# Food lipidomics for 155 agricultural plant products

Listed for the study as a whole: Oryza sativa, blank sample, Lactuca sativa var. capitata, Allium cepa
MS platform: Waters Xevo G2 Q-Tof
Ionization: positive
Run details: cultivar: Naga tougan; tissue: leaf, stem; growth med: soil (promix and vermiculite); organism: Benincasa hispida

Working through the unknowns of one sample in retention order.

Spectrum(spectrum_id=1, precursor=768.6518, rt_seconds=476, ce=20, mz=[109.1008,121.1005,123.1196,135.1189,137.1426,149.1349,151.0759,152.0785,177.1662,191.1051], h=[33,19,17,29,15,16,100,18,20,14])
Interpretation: Small ions: 151.0759 C9H11O2+, 109.1008 C8H13+. Formula: undetermined. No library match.

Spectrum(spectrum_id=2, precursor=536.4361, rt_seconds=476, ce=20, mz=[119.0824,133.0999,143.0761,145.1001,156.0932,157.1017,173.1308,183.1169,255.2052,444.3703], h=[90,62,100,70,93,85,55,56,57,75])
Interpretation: Small ions: 157.1017 C12H13+. Formula: undetermined. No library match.

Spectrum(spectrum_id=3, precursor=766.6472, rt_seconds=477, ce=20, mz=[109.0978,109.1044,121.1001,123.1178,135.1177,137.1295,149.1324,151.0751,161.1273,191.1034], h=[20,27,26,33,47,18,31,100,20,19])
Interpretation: Tentative composition C53H84NO2+. This scan alone may not settle the call.

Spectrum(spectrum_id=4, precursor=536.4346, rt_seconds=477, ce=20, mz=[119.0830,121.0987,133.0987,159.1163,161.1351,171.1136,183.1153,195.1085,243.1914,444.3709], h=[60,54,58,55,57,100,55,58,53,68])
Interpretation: Small ions: 159.1163 C12H15+. Formula: undetermined. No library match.

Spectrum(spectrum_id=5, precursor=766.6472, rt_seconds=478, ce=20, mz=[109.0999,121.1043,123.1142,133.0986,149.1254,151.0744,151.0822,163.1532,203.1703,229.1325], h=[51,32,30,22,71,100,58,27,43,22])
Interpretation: Tentative composition C53H84NO2+. This scan alone may not settle the call. Much of the strong signal is not assigned to this ion.

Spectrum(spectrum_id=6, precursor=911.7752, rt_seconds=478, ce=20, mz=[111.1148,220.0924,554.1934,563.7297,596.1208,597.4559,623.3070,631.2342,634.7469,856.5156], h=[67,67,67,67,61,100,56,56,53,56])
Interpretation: Tentative composition C57H103N2O6+. This ion alone may not settle the call.

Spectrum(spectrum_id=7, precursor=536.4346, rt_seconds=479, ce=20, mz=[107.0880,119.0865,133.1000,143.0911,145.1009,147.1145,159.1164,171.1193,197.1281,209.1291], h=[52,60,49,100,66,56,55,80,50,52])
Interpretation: Small ions: 159.1164 C12H15+, 145.1009 C11H13+. Formula: undetermined. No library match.

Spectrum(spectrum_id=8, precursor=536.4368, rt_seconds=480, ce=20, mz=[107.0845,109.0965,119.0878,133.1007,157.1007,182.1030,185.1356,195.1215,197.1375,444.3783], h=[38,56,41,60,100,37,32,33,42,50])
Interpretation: Small ions: 157.1007 C12H13+, 133.1007 C10H13+. Formula: undetermined. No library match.

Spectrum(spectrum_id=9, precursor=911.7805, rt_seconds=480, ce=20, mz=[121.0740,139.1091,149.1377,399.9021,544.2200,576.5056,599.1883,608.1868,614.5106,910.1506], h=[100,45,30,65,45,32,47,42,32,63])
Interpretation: Tentative composition C57H103N2O6+. This ion alone may not settle the call.

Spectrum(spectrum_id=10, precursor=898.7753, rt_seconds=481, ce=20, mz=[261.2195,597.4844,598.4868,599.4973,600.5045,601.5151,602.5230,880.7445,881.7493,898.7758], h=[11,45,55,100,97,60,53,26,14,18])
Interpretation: The ion is C57H102NO6+. What was isolated is the M+2 isotope of that ion.

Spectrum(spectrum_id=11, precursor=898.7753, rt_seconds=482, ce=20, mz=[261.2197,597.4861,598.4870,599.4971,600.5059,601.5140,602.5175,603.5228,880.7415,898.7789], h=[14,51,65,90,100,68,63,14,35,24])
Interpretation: The ion is C57H102NO6+. What was isolated is the M+2 isotope of that ion.

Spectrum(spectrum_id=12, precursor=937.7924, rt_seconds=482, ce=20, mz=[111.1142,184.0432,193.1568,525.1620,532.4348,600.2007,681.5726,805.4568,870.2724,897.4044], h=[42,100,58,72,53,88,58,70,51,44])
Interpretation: The ion is C59H105N2O6+. This ion alone may not settle the call. Much of the strong signal is not assigned to this ion.

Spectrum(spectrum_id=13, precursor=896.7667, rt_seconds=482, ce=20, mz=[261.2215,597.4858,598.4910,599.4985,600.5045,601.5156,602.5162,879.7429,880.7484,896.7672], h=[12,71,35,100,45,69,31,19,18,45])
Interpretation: The ion is C57H102NO6+. This scan alone may not settle the call.

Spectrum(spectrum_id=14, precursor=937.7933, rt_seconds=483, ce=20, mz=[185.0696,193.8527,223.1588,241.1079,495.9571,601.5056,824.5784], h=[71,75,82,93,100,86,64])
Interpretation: The ion is C59H105N2O6+. This ion alone may not settle the call.

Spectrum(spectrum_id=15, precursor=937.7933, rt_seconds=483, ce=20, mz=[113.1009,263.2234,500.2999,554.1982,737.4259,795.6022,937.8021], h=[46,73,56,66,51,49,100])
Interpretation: Tentative composition C59H105N2O6+. This ion alone may not settle the call.

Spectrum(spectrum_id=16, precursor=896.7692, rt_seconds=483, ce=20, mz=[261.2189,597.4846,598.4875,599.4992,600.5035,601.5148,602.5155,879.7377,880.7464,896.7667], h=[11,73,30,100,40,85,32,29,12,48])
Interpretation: The ion is C57H102NO6+. This scan alone may not settle the call.

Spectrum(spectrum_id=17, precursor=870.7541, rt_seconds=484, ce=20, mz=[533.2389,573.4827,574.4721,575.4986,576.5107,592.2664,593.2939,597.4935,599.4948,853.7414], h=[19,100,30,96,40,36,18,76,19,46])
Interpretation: The ion is C55H100NO6+. This scan alone may not settle the call.

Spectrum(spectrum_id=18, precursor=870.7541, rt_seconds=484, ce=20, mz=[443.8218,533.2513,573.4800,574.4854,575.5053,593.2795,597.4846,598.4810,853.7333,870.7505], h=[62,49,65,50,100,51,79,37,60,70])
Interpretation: The ion is C55H100NO6+.

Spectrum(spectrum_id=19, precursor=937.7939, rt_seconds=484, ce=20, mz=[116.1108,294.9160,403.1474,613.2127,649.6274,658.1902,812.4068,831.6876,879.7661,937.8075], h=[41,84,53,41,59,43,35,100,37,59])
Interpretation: The ion is C59H105N2O6+. This ion alone may not settle the call. Much of the strong signal is not assigned to this ion.

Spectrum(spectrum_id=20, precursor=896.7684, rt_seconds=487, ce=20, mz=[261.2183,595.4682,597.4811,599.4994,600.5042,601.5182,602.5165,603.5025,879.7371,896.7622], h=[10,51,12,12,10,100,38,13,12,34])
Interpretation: The ion is C57H102NO6+. Class: Glycerolipids. This scan alone may not settle the call.
Fragment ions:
896.7622 C57H102NO6+ (precursor)
602.5165 C38H68NO4+
601.5182 C39H69O4+

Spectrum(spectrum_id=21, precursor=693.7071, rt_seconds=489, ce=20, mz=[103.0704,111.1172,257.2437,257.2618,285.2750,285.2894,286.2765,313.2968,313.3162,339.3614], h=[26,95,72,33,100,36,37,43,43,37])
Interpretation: Small ions: 111.1172 C8H15+. Formula: undetermined. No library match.

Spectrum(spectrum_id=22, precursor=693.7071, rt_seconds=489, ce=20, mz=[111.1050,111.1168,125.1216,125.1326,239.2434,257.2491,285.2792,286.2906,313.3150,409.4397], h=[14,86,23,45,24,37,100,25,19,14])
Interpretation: Small ions: 125.1326 C9H17+, 111.1168 C8H15+. Candidate ion formulas, none certain: C46H93O3+ 0.32. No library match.

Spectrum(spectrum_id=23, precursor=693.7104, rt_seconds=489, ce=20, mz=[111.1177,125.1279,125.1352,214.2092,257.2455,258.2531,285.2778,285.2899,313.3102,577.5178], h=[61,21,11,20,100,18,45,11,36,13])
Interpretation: Small ions: 111.1177 C8H15+. Formula: undetermined. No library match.

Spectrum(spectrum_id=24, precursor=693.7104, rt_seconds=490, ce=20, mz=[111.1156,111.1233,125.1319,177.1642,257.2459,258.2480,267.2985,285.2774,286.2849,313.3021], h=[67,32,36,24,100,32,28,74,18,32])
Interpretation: Small ions: 125.1319 C9H17+. Formula: undetermined. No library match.

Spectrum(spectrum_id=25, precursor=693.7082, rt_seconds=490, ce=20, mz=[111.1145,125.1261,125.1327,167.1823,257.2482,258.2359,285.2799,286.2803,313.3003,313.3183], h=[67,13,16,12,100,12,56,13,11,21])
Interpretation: Small ions: 125.1327 C9H17+. Formula: undetermined. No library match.

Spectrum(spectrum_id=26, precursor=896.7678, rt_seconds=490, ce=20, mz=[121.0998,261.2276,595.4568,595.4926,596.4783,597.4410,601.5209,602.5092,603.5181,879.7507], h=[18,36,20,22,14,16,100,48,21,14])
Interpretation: Likely formula C57H98O6 ([M+NH4]+, ion C57H102NO6+). Class: Glycerolipids. This scan alone may not settle the call.
Fragment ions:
601.5209 C39H69O4+
597.4410 C37H59NO5+•
596.4783 C39H64O4+•
595.4926 C36H67O6+
595.4568 C38H61NO4+•

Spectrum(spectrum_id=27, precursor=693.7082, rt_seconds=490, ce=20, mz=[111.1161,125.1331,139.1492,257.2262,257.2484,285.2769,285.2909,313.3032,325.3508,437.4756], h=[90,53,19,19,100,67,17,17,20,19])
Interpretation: Small ions: 125.1331 C9H17+, 111.1161 C8H15+. Formula: undetermined. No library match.

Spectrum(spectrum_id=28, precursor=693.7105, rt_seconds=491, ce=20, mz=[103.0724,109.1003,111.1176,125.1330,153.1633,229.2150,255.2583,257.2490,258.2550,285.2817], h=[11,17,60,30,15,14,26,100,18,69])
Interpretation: Small ions: 153.1633 C11H21+, 125.1330 C9H17+, 111.1176 C8H15+. Formula: undetermined. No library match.

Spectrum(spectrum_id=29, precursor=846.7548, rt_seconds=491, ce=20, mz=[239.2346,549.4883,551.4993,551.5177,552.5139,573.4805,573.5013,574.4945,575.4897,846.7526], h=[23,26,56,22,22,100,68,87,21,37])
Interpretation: The ion is C53H100NO6+. This scan alone may not settle the call.

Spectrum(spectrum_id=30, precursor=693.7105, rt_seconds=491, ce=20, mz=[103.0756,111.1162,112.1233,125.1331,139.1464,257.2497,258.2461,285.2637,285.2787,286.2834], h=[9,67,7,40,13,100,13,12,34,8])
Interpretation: Small ions: 125.1331 C9H17+, 111.1162 C8H15+, 103.0756 C5H11O2+. Formula: undetermined. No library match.

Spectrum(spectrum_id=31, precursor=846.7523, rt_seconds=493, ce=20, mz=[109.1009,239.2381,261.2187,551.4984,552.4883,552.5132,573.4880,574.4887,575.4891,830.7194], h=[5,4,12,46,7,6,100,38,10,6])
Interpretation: Likely formula C53H96O6 ([M+NH4]+, ion C53H100NO6+).

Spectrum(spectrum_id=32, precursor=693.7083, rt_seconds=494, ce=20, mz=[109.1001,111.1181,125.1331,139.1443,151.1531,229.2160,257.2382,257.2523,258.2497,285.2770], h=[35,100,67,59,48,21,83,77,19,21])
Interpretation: Small ions: 125.1331 C9H17+. Formula: undetermined. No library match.

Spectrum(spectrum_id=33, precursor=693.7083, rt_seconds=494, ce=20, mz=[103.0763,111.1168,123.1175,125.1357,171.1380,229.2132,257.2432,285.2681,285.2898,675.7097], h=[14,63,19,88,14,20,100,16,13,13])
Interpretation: Small ions: 123.1175 C9H15+, 111.1168 C8H15+. Formula: undetermined. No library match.

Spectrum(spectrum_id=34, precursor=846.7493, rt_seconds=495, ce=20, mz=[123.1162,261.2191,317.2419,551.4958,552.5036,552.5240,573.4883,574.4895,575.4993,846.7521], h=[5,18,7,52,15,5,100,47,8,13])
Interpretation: The ion is C53H100NO6+. This scan alone may not settle the call.
